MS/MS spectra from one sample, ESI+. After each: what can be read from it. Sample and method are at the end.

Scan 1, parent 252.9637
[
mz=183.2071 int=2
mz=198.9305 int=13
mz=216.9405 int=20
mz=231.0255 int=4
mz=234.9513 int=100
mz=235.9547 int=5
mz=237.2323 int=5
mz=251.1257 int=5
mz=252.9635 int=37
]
Reads as inorganic or metal-containing ion. Confidence 0.80. RT = 62 s

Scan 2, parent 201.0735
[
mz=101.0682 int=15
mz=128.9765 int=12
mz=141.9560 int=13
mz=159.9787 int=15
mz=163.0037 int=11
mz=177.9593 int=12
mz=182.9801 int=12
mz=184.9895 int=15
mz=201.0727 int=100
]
Reads as inorganic or metal-containing ion. This scan alone may not settle the call. Confidence 0.78. RT = 63 s

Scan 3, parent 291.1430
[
mz=157.0835 int=49 <C6H14NaO3+>
mz=158.0870 int=4
mz=219.0515 int=1
mz=246.0112 int=2
mz=265.0994 int=1
mz=272.9136 int=1
mz=275.2516 int=1
mz=280.8708 int=2
mz=291.1424 int=100 <precursor>
]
Best ion formula, uncertain: C11H24NaO7+. This ion alone may not settle the call. Confidence 0.70. RT = 48 s

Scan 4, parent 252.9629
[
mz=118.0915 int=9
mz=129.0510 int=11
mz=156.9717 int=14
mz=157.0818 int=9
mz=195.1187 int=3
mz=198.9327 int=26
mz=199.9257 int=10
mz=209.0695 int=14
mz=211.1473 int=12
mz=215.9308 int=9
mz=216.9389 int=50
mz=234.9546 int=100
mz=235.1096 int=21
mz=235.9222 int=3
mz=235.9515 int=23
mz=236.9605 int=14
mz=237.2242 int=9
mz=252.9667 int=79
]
Reads as inorganic or metal-containing ion. Confidence 0.80. RT = 59 s

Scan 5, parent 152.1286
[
mz=77.9655 int=4
mz=97.0099 int=11
mz=109.1030 int=11
mz=117.0921 int=36 <C6H13O2+ (loss of H2O + NH3)>
mz=125.9834 int=10
mz=128.0228 int=6
mz=132.0462 int=19
mz=135.1016 int=100 <C6H15O3+ (loss of NH3)>
mz=136.1042 int=23
]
Likely formula C6H14O3 ([M+NH4]+, ion C6H18NO3+). This scan alone may not settle the call. Confidence 0.92. RT = 52 s.
Structure candidates for C6H14O3 [M+NH4]+, most likely first: 1,1'-oxydi-2-propanol, CC(O)COCC(C)O: 12%; 2-(2-Ethoxyethoxy)ethanol, CCOCCOCCO: 9%; none of these: 79%

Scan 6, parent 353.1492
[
mz=157.0844 int=3
mz=165.0600 int=2
mz=189.0429 int=5
mz=191.0561 int=13
mz=209.0705 int=7 <C13H9N2O+>
mz=211.0671 int=2
mz=215.0149 int=2
mz=219.0547 int=63
mz=220.0562 int=4
mz=237.0651 int=100 <C14H9N2O2+>
mz=238.0660 int=8
mz=254.0637 int=2
mz=255.0456 int=4
mz=263.0869 int=5
mz=273.0668 int=3
mz=307.1025 int=15
mz=307.1449 int=43 <C19H19N2O2+ (loss of CH2O2)>
mz=308.1482 int=6
mz=309.1114 int=2
mz=353.1476 int=9 <precursor>
]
Best ion formula, uncertain: C20H21N2O4+. Confidence 0.71. RT = 52 s

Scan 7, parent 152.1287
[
mz=105.0378 int=4
mz=116.9780 int=6
mz=117.0909 int=50 <C6H13O2+ (loss of H2O + NH3)>
mz=117.1404 int=6
mz=118.0939 int=5
mz=125.0571 int=6
mz=135.1013 int=100 <C6H15O3+ (loss of NH3)>
mz=135.1769 int=5
mz=136.0792 int=6
mz=152.1258 int=17
]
Likely formula C6H14O3 ([M+NH4]+, ion C6H18NO3+). Likely class: Organooxygen compounds. Confidence 0.80. RT = 55 s.
Structure candidates for C6H14O3 [M+NH4]+, most likely first: 1,1'-oxydi-2-propanol, CC(O)COCC(C)O: 17%; poly(propylene glycol) macromolecule, CC(O)COC(C)CO: 12%; 3-(3-hydroxypropoxy)propan-1-ol, OCCCOCCCO: 7%; none of these: 64%

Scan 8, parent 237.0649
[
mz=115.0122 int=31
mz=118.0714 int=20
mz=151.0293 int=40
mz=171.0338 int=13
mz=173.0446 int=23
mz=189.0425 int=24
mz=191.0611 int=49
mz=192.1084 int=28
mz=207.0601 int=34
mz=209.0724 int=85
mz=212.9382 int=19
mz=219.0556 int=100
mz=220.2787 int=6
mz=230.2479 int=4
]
Precursor loses H2O to 219.0556, CH2O2 to 191.0611. Candidate ion formulas, none certain: C6H13N4O4S+ (68% of fragment height). The first would be C6H12N4O4S as [M+H]+. If C6H13N4O4S+: assigned ions: 219.0556 C6H11N4O3S+, 209.0724 C5H13N4O3S+, 191.0611 C5H11N4O2S+, 189.0425 C5H9N4O2S+, 171.0338 C5H7N4OS+, 115.0122 C3H3N2O3+. RT = 47 s

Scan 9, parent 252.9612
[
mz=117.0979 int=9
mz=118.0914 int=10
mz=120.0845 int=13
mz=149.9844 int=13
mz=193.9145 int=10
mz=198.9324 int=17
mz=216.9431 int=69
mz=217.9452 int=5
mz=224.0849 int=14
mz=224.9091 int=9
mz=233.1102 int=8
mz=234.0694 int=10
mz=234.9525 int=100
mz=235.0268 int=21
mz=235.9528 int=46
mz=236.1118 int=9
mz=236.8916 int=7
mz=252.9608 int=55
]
Reads as inorganic or metal-containing ion. This scan alone may not settle the call. Confidence 0.78. RT = 58 s

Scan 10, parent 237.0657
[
mz=115.0060 int=3
mz=133.0179 int=4
mz=151.0312 int=3
mz=169.0418 int=2
mz=171.0332 int=2
mz=173.0498 int=6
mz=191.0595 int=13 <C13H7N2+ (loss of CH2O2)>
mz=207.0282 int=2
mz=207.0576 int=3 <C13H7N2O+ (loss of CH2O)>
mz=209.0715 int=18 <C13H9N2O+ (loss of CO)>
mz=214.9337 int=4
mz=219.0551 int=54
mz=220.0587 int=2
mz=232.0923 int=2
mz=237.0657 int=100 <precursor>
]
Likely formula C14H8N2O2 ([M+H]+, ion C14H9N2O2+). This scan alone may not settle the call. Confidence 0.84. RT = 48 s.
Structure candidates for C14H8N2O2 [M+H]+, most likely first: O=c1[nH]c2cc3c4c(cccc4c2[nH]c1=O)C=C3: 22%; O=c1ccc2nc(O)cc3c4ccccc4n1c23: 9%; O=c1cccc(C#CC#Cc2cccc(=O)[nH]2)[nH]1: 7%; none of these: 62%

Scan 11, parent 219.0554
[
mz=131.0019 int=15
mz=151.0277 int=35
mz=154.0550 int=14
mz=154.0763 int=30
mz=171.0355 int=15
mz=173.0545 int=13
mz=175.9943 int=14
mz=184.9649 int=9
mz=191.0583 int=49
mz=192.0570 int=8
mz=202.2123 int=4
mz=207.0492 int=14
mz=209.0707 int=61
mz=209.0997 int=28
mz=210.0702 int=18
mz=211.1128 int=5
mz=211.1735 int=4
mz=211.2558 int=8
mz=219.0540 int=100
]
Best ion formula, uncertain: C14H7N2O+. This ion alone may not settle the call. RT = 60 s

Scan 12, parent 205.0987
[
mz=117.0888 int=3
mz=119.0692 int=4
mz=146.0610 int=18 <C9H8NO+ (loss of C2H5NO)>
mz=159.0865 int=7
mz=160.0892 int=4
mz=167.9722 int=2
mz=170.9653 int=3
mz=185.9651 int=3
mz=188.0270 int=4
mz=188.0705 int=100 <C11H10NO2+ (loss of NH3)>
mz=189.0786 int=8
mz=205.0989 int=25 <precursor>
]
Likely Tryptophan, NC(Cc1c[nH]c2ccccc12)C(=O)O (C11H12N2O2, [M+H]+). Likely class: Indoles and derivatives. Confidence 0.81. RT = 63 s.
Structure candidates for C11H12N2O2 [M+H]+, most likely first: Tryptophan, NC(Cc1c[nH]c2ccccc12)C(=O)O: 81%; none of these: 19%

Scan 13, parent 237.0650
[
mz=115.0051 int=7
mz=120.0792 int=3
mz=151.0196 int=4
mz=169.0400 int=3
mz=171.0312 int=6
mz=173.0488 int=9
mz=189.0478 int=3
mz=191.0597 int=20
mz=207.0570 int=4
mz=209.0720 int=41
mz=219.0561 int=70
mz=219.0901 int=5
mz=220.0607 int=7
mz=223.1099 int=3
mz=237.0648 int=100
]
Reads as metal adduct ion. Confidence 0.87. RT = 50 s

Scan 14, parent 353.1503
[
mz=112.9967 int=3
mz=131.0002 int=3
mz=133.0211 int=2
mz=151.0280 int=3
mz=173.0472 int=11
mz=174.0517 int=3
mz=175.0242 int=3
mz=188.1021 int=3
mz=189.0435 int=3
mz=191.0577 int=13
mz=192.0568 int=2
mz=193.0256 int=2
mz=207.0539 int=3
mz=209.0447 int=7
mz=209.0695 int=25 <C13H9N2O+>
mz=219.0536 int=54
mz=220.0520 int=9
mz=237.0649 int=100 <C14H9N2O2+>
mz=238.0704 int=7
mz=241.0010 int=4
mz=246.0754 int=3
mz=252.9634 int=2
mz=260.1267 int=2
mz=263.0812 int=6 <C16H11N2O2+ (loss of C4H10O2)>
mz=264.0873 int=3
mz=273.0537 int=4
mz=277.1287 int=3
mz=281.0833 int=2
mz=289.0905 int=4
mz=300.0218 int=2
mz=307.1077 int=29 <C18H15N2O3+ (loss of C2H6O)>
mz=307.1416 int=45 <C19H19N2O2+ (loss of CH2O2)>
mz=307.3217 int=2
mz=308.1288 int=7 <C19H18NO3+ (loss of CH3NO)>
mz=334.0261 int=3
mz=335.0209 int=3
]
Best ion formula, uncertain: C20H21N2O4+. Confidence 0.71. RT = 50 s

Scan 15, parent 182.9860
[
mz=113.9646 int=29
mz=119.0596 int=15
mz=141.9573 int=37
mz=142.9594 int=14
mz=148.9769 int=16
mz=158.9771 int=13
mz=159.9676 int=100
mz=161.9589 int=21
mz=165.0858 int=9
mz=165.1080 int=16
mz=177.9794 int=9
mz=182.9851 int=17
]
Reads as inorganic or metal-containing ion. Confidence 0.80. RT = 63 s

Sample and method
Source: Homo sapiens
Mass spectrometer: maXis
Sample metadata: extract: ethanol-water 1:1; clinical group: healthy; material: facial skin swab; method: C18 reverse phase, ESI positive, maXis
Project: Shiseido skin samples
